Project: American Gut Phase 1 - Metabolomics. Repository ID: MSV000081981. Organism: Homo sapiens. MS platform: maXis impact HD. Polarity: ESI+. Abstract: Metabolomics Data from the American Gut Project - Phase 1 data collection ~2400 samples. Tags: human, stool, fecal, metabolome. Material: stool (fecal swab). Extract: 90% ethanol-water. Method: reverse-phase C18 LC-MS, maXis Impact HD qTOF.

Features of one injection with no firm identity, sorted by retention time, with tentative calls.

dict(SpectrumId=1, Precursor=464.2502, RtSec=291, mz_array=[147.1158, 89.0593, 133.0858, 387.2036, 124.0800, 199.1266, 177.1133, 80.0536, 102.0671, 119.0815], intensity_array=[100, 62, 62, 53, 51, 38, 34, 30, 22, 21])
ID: Best ion formula, uncertain: C21H38NO10+. A better scan would help confirm this.

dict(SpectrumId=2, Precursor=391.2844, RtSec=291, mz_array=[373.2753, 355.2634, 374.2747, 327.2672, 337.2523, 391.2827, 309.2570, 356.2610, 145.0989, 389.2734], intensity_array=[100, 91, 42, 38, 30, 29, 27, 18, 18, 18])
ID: Composition C24H39O4+; not identified further. A better scan would help confirm this.

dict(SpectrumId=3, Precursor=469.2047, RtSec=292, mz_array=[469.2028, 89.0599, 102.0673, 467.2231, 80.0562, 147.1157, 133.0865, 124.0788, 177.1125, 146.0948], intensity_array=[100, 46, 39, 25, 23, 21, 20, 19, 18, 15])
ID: Best ion formula, uncertain: C21H34NaO10+. A better scan would help confirm this.

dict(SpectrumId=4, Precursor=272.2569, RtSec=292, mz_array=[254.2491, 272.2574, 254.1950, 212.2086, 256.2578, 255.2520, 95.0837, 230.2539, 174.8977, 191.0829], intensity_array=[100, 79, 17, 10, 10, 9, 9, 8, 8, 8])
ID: Best ion formula, uncertain: C16H34NO2+. A better scan would help confirm this.

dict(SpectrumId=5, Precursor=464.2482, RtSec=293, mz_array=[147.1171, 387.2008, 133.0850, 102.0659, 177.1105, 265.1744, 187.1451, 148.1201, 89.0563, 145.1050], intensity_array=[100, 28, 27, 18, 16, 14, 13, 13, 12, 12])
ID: Composition C21H38NO10+; not identified further. A better scan would help confirm this.

dict(SpectrumId=6, Precursor=272.2578, RtSec=293, mz_array=[254.2469, 272.2579, 255.2543, 256.2613, 230.2483, 142.0729, 102.0879, 254.2973, 100.0710, 254.1519], intensity_array=[100, 88, 15, 9, 6, 5, 5, 4, 4, 4], label=["C16H32NO+ loss of H2O", "precursor", "", "", "", "", "", "", "", ""])
ID: Best ion formula, uncertain: C16H34NO2+. A better scan would help confirm this. Confidence 0.85.
Candidates for C16H33NO2 [M+H]+, with the chance of each: 3-dehydrohexadecasphinganine, CCCCCCCCCCCCCC(=O)C(N)CO (26%) | N-dodecyl-3-hydroxybutanamide, CCCCCCCCCCCCNC(=O)CC(C)O (6%) | CCCCCCCCCC(O)CC(=O)NCC(C)C (in silico) (3%) | other (65%)

dict(SpectrumId=7, Precursor=272.2574, RtSec=294, mz_array=[254.2455, 272.2581, 255.2516, 104.0704, 256.2637, 254.2123, 88.0739, 86.0622, 98.9743, 174.0925], intensity_array=[100, 93, 17, 7, 6, 5, 5, 5, 5, 4], label=["C16H32NO+ loss of H2O", "precursor", "", "C4H10NO2+ loss of C12H24", "", "", "", "", "", ""])
ID: Best ion formula, uncertain: C16H34NO2+. A better scan would help confirm this. Confidence 0.85.
Candidates for C16H33NO2 [M+H]+, with the chance of each: 3-dehydrohexadecasphinganine, CCCCCCCCCCCCCC(=O)C(N)CO (23%) | N-dodecyl-3-hydroxybutanamide, CCCCCCCCCCCCNC(=O)CC(C)O (5%) | other (72%)

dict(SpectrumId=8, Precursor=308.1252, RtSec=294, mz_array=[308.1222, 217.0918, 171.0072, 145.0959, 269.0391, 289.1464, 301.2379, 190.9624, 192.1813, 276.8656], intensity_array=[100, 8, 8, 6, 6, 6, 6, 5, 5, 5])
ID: Composition C17H19NNaO3+; not identified further. Another ion of the same compound would help confirm this.

dict(SpectrumId=9, Precursor=593.2618, RtSec=295, mz_array=[308.1251, 89.0597, 133.0856, 177.1114, 102.0670, 124.0799, 80.0536, 146.0927, 87.0440, 309.1273], intensity_array=[100, 84, 80, 65, 34, 33, 20, 19, 18, 17], label=["", "", "", "", "", "", "", "C8H13NNa+", "C4H7O2+", ""])
ID: Best ion formula, uncertain: C34H38N2NaO6+. A better scan would help confirm this. Confidence 0.86.

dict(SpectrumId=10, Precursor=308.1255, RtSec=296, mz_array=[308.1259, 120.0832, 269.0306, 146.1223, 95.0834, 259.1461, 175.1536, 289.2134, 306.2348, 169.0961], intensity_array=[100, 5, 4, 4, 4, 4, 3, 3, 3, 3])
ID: Composition C17H19NNaO3+; not identified further. Another ion of the same compound would help confirm this.

dict(SpectrumId=11, Precursor=593.2626, RtSec=296, mz_array=[133.0854, 308.1249, 89.0589, 177.1121, 124.0807, 102.0675, 146.0937, 87.0431, 155.0988, 221.1355], intensity_array=[100, 77, 66, 60, 42, 39, 30, 25, 19, 18], label=["", "", "", "", "", "", "C8H13NNa+", "C4H7O2+", "", ""])
ID: Best ion formula, uncertain: C34H38N2NaO6+. A better scan would help confirm this. Confidence 0.85.

dict(SpectrumId=12, Precursor=616.4647, RtSec=297, mz_array=[133.0852, 89.0593, 177.1120, 124.0803, 146.0934, 221.1389, 87.0438, 102.0673, 243.1522, 199.1231], intensity_array=[100, 83, 56, 36, 35, 28, 22, 21, 19, 18], label=["", "C4H9O2+", "", "", "", "", "C4H7O2+", "", "", ""])
ID: Best ion formula, uncertain: C30H66NO11+. Confidence 0.59.

dict(SpectrumId=13, Precursor=272.2576, RtSec=298, mz_array=[254.2470, 272.2579, 255.2487, 256.2649, 100.0751, 102.0918, 212.2324, 171.1790, 215.1412, 113.0597], intensity_array=[100, 68, 22, 13, 6, 6, 5, 3, 3, 3], label=["C16H32NO+ loss of H2O", "precursor", "", "", "C5H10NO+ loss of C11H24O", "C5H12NO+ loss of C11H22O", "", "", "", ""])
ID: Composition C16H34NO2+; not identified further. A better scan would help confirm this. Confidence 0.98.

dict(SpectrumId=14, Precursor=616.4630, RtSec=298, mz_array=[133.0856, 89.0596, 177.1122, 124.0807, 102.0679, 146.0934, 221.1383, 199.1247, 117.0914, 166.0885], intensity_array=[100, 95, 70, 42, 33, 33, 29, 20, 18, 17], label=["", "C4H9O2+", "", "", "", "", "", "", "", ""])
ID: Ion C30H66NO11+, likely [M+NH4]+ of C30H62O11; structure open. Confidence 0.75.
Candidates for C30H62O11 [M+NH4]+, with the chance of each: CCCCCCCCCCOCCOCCOCCOCCOCCOCCOCCOCCOCCOCCO (14%) | other (86%)

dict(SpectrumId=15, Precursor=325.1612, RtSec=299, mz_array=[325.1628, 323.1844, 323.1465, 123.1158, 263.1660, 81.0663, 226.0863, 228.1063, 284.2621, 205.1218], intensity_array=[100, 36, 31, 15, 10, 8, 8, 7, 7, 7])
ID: Best ion formula, uncertain: C15H26NaO6+. A better scan would help confirm this.

dict(SpectrumId=16, Precursor=616.4628, RtSec=299, mz_array=[133.0856, 89.0587, 177.1117, 124.0799, 117.0907, 221.1378, 102.0675, 616.4655, 146.0927, 87.0436], intensity_array=[100, 89, 54, 44, 30, 28, 25, 25, 20, 19], label=["", "C4H9O2+", "", "", "C6H13O2+", "", "", "precursor", "", "C4H7O2+"])
ID: Ion C30H66NO11+, likely [M+NH4]+ of C30H62O11; structure open. Confidence 0.75.
Candidates for C30H62O11 [M+NH4]+, with the chance of each: CCCCCCCCCCOCCOCCOCCOCCOCCOCCOCCOCCOCCOCCO (14%) | other (86%)

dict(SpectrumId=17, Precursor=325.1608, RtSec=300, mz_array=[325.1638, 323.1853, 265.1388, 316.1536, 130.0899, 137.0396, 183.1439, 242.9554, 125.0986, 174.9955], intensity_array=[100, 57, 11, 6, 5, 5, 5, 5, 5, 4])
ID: Neutral losses: C2H4O2 to 265.1388. No confident formula. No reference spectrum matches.

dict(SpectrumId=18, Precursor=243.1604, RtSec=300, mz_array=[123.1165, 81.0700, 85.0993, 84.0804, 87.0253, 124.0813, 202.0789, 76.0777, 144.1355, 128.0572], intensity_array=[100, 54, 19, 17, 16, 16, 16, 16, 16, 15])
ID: Low-mass fragments fit 123.1165 C9H15+, 84.0804 C5H10N+, 81.0700 C6H9+. Possible markers: 84.0804 (lysine or pipecolate immonium). Candidate ion formulas, none certain: C14H19N4+ (score 0.35, explains 38%). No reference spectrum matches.

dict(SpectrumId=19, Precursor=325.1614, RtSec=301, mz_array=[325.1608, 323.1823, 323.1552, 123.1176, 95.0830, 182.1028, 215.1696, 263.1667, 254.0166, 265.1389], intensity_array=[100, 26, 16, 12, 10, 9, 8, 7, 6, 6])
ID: Best ion formula, uncertain: C15H26NaO6+. A better scan would help confirm this.

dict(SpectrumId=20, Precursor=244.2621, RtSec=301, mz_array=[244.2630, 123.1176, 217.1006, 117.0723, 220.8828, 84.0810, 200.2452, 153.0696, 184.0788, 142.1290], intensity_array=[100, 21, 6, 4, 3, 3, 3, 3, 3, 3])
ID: Best ion formula, uncertain: C15H34NO+. A better scan would help confirm this.

dict(SpectrumId=21, Precursor=550.2858, RtSec=303, mz_array=[89.0586, 133.0847, 177.1120, 124.0810, 102.0667, 173.1323, 473.2367, 221.1389, 155.0966, 146.0927], intensity_array=[100, 81, 62, 57, 52, 41, 31, 31, 30, 26], label=["C4H9O2+", "", "", "", "", "C13H17+", "C23H37O10+ loss of C2H7NO2", "", "", ""])
ID: Best ion formula, uncertain: C25H44NO12+. A better scan would help confirm this. Confidence 0.77.

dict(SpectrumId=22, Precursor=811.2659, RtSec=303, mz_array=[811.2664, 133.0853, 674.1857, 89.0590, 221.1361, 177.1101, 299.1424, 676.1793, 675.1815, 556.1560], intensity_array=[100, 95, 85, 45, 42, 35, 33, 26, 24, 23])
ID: Low-mass fragments fit 89.0590 C4H9O2+. Possible markers: 89.0590 (polyethylene glycol unit). No confident formula. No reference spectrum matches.

dict(SpectrumId=23, Precursor=555.2421, RtSec=303, mz_array=[555.2396, 89.0596, 133.0852, 177.1093, 173.1310, 155.0994, 146.0948, 221.1380, 168.1078, 102.0671], intensity_array=[100, 89, 79, 59, 39, 35, 34, 30, 27, 26], label=["precursor", "C4H9O2+", "", "", "C13H17+", "", "", "", "", ""])
ID: Best ion formula, uncertain: C27H39O12+. A better scan would help confirm this. Confidence 0.79.

dict(SpectrumId=24, Precursor=550.2859, RtSec=304, mz_array=[89.0596, 173.1315, 233.1529, 177.1098, 133.0854, 124.0811, 473.2397, 146.0938, 547.3419, 102.0675], intensity_array=[100, 94, 68, 61, 60, 36, 34, 33, 29, 28], label=["C4H9O2+", "C13H17+", "C15H21O2+", "", "", "", "", "", "", ""])
ID: Best ion formula, uncertain: C25H44NO12+. A better scan would help confirm this. Confidence 0.81.

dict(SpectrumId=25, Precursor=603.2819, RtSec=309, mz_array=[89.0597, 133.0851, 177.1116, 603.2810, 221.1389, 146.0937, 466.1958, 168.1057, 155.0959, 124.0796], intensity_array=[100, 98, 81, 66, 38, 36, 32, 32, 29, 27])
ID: Low-mass fragments fit 89.0597 C4H9O2+. Possible markers: 89.0597 (polyethylene glycol unit). No confident formula. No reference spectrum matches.

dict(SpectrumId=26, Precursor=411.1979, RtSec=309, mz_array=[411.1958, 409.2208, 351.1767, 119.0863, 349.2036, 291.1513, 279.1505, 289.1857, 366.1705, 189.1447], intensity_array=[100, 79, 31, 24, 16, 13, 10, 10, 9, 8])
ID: Best ion formula, uncertain: C19H32NaO8+. A better scan would help confirm this.

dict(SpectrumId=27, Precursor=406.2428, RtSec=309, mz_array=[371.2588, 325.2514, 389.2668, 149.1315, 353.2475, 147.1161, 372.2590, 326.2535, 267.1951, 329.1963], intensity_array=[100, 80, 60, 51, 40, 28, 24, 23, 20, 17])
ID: Composition C19H36NO8+; not identified further. A better scan would help confirm this. Much of the strong signal is not assigned to this ion.

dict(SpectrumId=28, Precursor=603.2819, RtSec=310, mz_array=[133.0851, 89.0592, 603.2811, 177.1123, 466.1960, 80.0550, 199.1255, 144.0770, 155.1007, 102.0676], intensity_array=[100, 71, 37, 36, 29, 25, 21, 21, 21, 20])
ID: Low-mass fragments fit 89.0592 C4H9O2+. Possible markers: 89.0592 (polyethylene glycol unit). No confident formula. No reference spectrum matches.

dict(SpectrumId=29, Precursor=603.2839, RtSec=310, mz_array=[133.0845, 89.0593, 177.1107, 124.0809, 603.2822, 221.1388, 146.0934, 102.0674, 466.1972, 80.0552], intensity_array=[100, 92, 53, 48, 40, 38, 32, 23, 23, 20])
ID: Low-mass fragments fit 89.0593 C4H9O2+. Possible markers: 89.0593 (polyethylene glycol unit). No confident formula. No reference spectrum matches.

dict(SpectrumId=30, Precursor=502.3170, RtSec=311, mz_array=[502.3169, 456.3111, 438.2968, 457.3174, 484.3095, 89.0589, 485.3158, 133.0860, 439.3061, 420.2874], intensity_array=[100, 59, 26, 18, 13, 9, 9, 9, 6, 4], label=["precursor", "C28H42NO4+ loss of CH2O2", "C28H40NO3+ loss of CH2O2 + H2O", "", "", "", "", "", "C28H41NO3+•", "C28H38NO2+ loss of CH6O4"])
ID: Best ion formula, uncertain: C29H44NO6+. A better scan would help confirm this. Confidence 0.86.

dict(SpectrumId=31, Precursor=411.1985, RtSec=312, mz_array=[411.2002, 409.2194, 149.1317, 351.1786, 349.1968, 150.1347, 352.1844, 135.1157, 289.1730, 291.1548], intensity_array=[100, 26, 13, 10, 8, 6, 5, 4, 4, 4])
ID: Low-mass fragments fit 149.1317 C11H17+, 135.1157 C10H15+. No confident formula. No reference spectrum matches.

dict(SpectrumId=32, Precursor=329.1953, RtSec=312, mz_array=[149.1316, 107.0867, 93.0697, 150.1338, 167.1431, 311.2153, 220.0067, 121.1009, 171.0159, 91.0536], intensity_array=[100, 33, 32, 27, 14, 14, 10, 9, 9, 8], label=["C11H17+ loss of C6H12O6", "", "C7H9+", "", "C11H19O+ loss of C6H10O5", "", "", "C9H13+", "", "C7H7+"])
ID: Ion C17H29O6+, likely [M+H]+ of C17H28O6; structure open. Confidence 0.82.
Candidates for C17H28O6 [M+H]+, with the chance of each: 2-(1-adamantylmethoxy)-6-(hydroxymethyl)oxane-3,4,5-triol, OCC1OC(OCC23CC4CC(CC(C4)C2)C3)C(O)C(O)C1O (13%) | CC(C)C1=C(OC2OC(CO)C(O)C(O)C2O)CC(C)(C)C=C1 (3%) | other (84%)

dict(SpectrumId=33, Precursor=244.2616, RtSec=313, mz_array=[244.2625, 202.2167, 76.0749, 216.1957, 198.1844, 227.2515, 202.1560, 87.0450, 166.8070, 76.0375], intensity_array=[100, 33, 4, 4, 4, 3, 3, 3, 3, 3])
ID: Low-mass fragments fit 76.0749 C3H10NO+. No confident formula. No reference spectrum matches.

dict(SpectrumId=34, Precursor=411.1985, RtSec=314, mz_array=[411.1984, 149.1315, 351.1765, 409.2206, 107.0837, 150.1351, 405.1619, 93.0699, 349.1935, 231.1371], intensity_array=[100, 17, 14, 11, 4, 4, 2, 2, 2, 2], label=["precursor", "C11H17+", "C17H28NaO6+ loss of C2H4O2", "", "", "", "", "C7H9+", "", ""])
ID: Composition C19H32NaO8+; not identified further. A better scan would help confirm this. Confidence 0.93.
